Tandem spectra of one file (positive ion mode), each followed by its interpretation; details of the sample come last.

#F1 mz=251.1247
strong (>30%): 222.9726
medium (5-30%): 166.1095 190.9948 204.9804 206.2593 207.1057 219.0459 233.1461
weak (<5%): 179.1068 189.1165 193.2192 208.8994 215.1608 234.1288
Composition C12H20NaO4+; not identified further. This ion alone may not settle the call. Much of the strong signal is not assigned to this ion. RT = 548 s

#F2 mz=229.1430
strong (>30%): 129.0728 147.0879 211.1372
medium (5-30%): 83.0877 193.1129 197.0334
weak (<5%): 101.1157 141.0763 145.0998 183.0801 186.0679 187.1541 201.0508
Ion formula probably C12H21O4+. A better scan would help confirm this. Much of the strong signal is not assigned to this ion. RT = 548 s

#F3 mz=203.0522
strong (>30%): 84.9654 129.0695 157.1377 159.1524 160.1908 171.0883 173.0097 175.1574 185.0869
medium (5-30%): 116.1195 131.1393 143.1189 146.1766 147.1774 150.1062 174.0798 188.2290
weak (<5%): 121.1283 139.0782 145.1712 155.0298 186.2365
Ion formula probably C7H8N4NaO2+. This ion alone may not settle the call. Much of the strong signal is not assigned to this ion. RT = 549 s

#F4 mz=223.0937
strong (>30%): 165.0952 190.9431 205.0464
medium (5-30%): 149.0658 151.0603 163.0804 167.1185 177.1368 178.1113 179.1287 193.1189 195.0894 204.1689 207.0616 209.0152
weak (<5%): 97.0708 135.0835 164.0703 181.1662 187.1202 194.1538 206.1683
Ion formula probably C10H16NaO4+. This spectrum alone may not be enough to confirm it. Much of the strong signal is not assigned to this ion. RT = 549 s

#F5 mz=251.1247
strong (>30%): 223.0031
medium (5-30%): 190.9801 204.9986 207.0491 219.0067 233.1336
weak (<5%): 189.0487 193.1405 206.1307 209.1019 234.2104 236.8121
Ion formula probably C12H20NaO4+. This ion alone may not settle the call. Much of the strong signal is not assigned to this ion. RT = 549 s

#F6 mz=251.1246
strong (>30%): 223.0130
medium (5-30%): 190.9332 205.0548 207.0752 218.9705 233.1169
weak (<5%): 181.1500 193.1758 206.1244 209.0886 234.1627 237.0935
Ion formula probably C12H20NaO4+. This ion alone may not settle the call. Much of the strong signal is not assigned to this ion. RT = 550 s

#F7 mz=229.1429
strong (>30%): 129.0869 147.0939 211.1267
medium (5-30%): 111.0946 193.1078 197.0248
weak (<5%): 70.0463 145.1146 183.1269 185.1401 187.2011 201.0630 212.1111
Ion formula probably C12H21O4+. A better scan would help confirm this. Much of the strong signal is not assigned to this ion. RT = 550 s

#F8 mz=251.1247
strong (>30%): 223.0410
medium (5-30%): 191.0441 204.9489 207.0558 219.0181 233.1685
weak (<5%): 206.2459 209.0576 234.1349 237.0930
Ion formula probably C12H20NaO4+. This ion alone may not settle the call. Much of the strong signal is not assigned to this ion. RT = 552 s

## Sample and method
Organism or sample type: Homo sapiens
Acquired on: LTQ Orbitrap Velos (Thermo Scientific)
This injection: material: maternal plasma
Project: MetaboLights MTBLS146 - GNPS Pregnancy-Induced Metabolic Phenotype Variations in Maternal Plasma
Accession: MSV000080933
